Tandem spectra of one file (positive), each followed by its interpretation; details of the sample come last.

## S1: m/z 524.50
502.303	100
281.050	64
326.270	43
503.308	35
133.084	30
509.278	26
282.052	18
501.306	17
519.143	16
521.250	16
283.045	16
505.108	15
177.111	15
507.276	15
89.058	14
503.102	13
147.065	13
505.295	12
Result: Likely siloxane background ion. A better scan would help confirm this. (p = 0.93). RT 572 s.

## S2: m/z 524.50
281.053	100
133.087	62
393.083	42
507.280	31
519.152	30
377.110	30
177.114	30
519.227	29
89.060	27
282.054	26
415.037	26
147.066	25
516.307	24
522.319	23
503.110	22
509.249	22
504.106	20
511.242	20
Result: Likely siloxane background ion. A better scan would help confirm this. (p = 0.93). RT 594 s.

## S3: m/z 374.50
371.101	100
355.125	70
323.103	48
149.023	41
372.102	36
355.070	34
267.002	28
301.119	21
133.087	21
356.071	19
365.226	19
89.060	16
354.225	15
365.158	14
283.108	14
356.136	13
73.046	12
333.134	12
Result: Likely siloxane background ion. A better scan would help confirm this. (p = 0.93). RT 603 s.

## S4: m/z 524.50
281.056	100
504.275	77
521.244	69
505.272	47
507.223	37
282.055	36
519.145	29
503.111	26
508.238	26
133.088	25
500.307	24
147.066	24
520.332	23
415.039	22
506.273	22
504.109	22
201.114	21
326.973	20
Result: Likely siloxane background ion. A better scan would help confirm this. (p = 0.93). RT 620 s.

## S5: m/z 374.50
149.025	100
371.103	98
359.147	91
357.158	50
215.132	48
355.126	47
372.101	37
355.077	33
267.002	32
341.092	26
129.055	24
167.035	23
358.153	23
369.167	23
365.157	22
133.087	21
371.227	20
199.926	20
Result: Likely siloxane background ion. A better scan would help confirm this. (p = 0.93). RT 632 s.

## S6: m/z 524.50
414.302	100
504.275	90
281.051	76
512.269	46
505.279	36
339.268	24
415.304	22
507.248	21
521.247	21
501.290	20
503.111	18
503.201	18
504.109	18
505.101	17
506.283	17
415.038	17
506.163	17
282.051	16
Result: Likely siloxane background ion. A better scan would help confirm this. (p = 0.93). RT 646 s.

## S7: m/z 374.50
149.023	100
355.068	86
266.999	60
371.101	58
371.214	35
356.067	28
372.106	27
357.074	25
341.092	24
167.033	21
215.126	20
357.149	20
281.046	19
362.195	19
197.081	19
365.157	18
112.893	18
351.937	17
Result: Likely siloxane background ion. A better scan would help confirm this. (p = 0.93). RT 657 s.

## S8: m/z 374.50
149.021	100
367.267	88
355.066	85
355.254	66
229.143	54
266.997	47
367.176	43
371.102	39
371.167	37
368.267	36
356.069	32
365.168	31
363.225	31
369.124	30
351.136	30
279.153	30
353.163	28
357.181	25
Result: Likely siloxane background ion. A better scan would help confirm this. (p = 0.93). RT 689 s.

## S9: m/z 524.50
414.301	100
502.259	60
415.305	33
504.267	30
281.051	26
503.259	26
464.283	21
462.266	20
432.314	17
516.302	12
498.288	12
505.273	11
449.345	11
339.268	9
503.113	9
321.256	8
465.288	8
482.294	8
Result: Likely siloxane background ion. A better scan would help confirm this. (p = 0.93). RT 690 s.

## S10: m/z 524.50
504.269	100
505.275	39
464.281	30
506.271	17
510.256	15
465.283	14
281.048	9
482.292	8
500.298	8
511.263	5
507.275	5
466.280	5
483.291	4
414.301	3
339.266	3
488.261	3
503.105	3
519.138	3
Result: Likely siloxane background ion. A better scan would help confirm this. (p = 0.93). RT 755 s.

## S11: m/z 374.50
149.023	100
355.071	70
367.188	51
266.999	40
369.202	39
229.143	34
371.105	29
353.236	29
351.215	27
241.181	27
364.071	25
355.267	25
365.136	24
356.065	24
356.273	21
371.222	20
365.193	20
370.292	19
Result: Likely siloxane background ion. A better scan would help confirm this. (p = 0.93). RT 760 s.

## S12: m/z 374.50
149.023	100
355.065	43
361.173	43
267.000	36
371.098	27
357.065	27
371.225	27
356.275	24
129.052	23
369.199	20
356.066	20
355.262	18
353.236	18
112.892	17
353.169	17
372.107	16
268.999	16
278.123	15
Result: Likely siloxane background ion. A better scan would help confirm this. (p = 0.93). RT 785 s.

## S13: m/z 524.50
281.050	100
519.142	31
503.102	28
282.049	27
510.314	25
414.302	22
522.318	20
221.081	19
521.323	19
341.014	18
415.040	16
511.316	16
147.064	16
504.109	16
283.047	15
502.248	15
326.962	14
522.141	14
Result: Likely siloxane background ion. A better scan would help confirm this. (p = 0.93). RT 798 s.

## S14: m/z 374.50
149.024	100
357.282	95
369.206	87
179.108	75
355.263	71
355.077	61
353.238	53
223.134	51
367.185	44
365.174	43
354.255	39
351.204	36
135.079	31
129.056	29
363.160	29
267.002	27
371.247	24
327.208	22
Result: Likely siloxane background ion. A better scan would help confirm this. (p = 0.93). RT 810 s.

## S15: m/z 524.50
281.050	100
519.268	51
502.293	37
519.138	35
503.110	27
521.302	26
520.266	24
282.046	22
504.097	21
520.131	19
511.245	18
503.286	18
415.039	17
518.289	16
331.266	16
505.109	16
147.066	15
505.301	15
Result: Likely siloxane background ion. A better scan would help confirm this. (p = 0.93). RT 826 s.

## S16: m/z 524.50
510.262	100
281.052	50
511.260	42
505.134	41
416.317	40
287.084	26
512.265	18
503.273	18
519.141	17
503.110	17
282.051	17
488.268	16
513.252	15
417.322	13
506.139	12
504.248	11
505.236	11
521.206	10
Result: Likely siloxane background ion. A better scan would help confirm this. (p = 0.93). RT 848 s.

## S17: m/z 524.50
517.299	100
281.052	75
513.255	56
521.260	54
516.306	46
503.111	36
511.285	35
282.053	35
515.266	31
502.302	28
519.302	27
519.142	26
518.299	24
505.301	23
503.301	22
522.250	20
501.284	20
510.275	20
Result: Likely siloxane background ion. A better scan would help confirm this. (p = 0.93). RT 886 s.

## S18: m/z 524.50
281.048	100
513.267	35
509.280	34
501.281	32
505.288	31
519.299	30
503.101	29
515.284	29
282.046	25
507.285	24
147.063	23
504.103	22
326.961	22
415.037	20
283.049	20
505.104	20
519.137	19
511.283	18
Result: Likely siloxane background ion. A better scan would help confirm this. (p = 0.93). RT 906 s.

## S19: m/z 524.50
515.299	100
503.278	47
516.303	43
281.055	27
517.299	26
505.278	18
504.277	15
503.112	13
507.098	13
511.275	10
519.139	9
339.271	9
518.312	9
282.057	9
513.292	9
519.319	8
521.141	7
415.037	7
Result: Likely siloxane background ion. A better scan would help confirm this. (p = 0.93). RT 931 s.

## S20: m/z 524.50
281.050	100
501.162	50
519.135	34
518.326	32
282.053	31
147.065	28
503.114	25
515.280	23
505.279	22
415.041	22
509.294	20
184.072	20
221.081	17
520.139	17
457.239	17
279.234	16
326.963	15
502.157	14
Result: Likely siloxane background ion. A better scan would help confirm this. (p = 0.93). RT 969 s.

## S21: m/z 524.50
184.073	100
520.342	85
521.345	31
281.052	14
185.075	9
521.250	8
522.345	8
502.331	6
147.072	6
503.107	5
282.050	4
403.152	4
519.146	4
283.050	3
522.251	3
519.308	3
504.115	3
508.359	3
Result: Likely siloxane background ion. A better scan would help confirm this. (p = 0.93). RT 991 s.

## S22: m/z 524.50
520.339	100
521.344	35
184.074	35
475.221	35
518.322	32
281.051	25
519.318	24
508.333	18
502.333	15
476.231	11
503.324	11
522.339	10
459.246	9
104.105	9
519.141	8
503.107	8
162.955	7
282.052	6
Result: Likely siloxane background ion. A better scan would help confirm this. (p = 0.93). RT 1028 s.

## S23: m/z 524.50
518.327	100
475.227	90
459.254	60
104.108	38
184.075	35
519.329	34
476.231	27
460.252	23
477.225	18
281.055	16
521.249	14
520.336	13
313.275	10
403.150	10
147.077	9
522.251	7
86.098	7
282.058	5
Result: Likely siloxane background ion. A better scan would help confirm this. (p = 0.93). RT 1053 s.

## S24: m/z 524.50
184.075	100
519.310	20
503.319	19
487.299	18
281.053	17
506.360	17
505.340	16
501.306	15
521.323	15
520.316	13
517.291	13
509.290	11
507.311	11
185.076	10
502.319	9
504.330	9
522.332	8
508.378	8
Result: Likely siloxane background ion. A better scan would help confirm this. (p = 0.93). RT 1146 s.

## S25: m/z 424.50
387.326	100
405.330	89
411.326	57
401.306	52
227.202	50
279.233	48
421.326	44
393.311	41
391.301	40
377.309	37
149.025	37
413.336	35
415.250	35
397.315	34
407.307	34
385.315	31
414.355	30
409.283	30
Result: Likely siloxane background ion. A better scan would help confirm this. (p = 0.93). RT 1161 s.

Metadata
Organism or sample type: Homo sapiens
MS platform: TripleTOF 5600+
Sample metadata: method: SWATH positive mode; clinical group: NASH with hepatocellular carcinoma; material: serum
Title: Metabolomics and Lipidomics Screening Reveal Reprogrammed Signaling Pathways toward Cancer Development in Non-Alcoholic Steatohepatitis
Keywords: NASH, HCC, Cancer, Metabolomics
Accession: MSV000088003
